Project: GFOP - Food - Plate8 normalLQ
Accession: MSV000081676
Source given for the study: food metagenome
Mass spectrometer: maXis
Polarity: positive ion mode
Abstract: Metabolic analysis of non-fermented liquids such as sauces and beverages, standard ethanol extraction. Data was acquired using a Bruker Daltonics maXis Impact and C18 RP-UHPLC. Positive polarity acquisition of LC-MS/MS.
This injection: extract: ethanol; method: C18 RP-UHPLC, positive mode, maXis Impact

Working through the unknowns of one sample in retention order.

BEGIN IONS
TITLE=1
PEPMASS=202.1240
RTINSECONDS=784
145.088 16
146.097 9 C10H12N+ (loss of C3H4O)
159.069 6
173.081 4
174.093 100 C11H12NO+ (loss of C2H4)
175.100 5
202.122 16 C13H16NO+ (precursor)
END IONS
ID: Tentatively 6-ethoxy-2,4-dimethylquinoline, CCOc1ccc2nc(C)cc(C)c2c1 (C13H15NO, [M+H]+).
Chance of each structure for C13H15NO [M+H]+: 6-ethoxy-2,4-dimethylquinoline, CCOc1ccc2nc(C)cc(C)c2c1 0.68 | none of these 0.32

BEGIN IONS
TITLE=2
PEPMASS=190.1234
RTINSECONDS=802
121.966 6
122.062 6 C7H8NO+ (loss of C5H8)
130.065 7 C9H8N+ (loss of C3H8O)
133.053 9
134.061 14 C8H8NO+ (loss of C4H8)
134.974 5
144.081 13 C10H10N+ (loss of C2H6O)
145.090 100
146.061 19 C9H8NO+ (loss of C3H8)
146.092 12
147.071 5
148.077 20 C9H10NO+ (loss of C3H6)
160.077 32 C10H10NO+ (loss of C2H6)
161.083 17
173.085 22
174.091 29 C11H12NO+ (loss of CH4)
175.097 8
190.122 26 C12H16NO+ (precursor)
END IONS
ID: C12H16NO+; most likely C12H15NO as [M+H]+. No structure assigned.
Chance of each structure for C12H15NO [M+H]+: 2,2,4-trimethyl-1H-quinolin-6-ol, CC1=CC(C)(C)Nc2ccc(O)cc21 0.17 | 2,2,4-trimethyl-1H-quinolin-7-ol, CC1=CC(C)(C)Nc2cc(O)ccc21 0.07 | none of these 0.76

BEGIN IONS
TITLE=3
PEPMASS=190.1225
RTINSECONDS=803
106.067 7 C7H8N+ (loss of C5H8O)
107.051 7 C7H7O+ (loss of C5H9N)
122.059 8 C7H8NO+ (loss of C5H8)
130.066 9 C9H8N+ (loss of C3H8O)
133.051 9
134.060 22 C8H8NO+ (loss of C4H8)
144.082 22 C10H10N+ (loss of C2H6O)
145.089 100
146.060 15 C9H8NO+ (loss of C3H8)
146.090 12
147.071 9
148.076 21 C9H10NO+ (loss of C3H6)
160.077 54 C10H10NO+ (loss of C2H6)
161.083 14
173.086 18
174.091 27 C11H12NO+ (loss of CH4)
175.100 9
190.124 23 C12H16NO+ (precursor)
END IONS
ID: C12H16NO+; most likely C12H15NO as [M+H]+. No structure assigned. A better scan would help confirm this.
Chance of each structure for C12H15NO [M+H]+: 2,2,4-trimethyl-1H-quinolin-6-ol, CC1=CC(C)(C)Nc2ccc(O)cc21 0.29 | 2,2,4-trimethyl-1H-quinolin-7-ol, CC1=CC(C)(C)Nc2cc(O)ccc21 0.06 | none of these 0.65
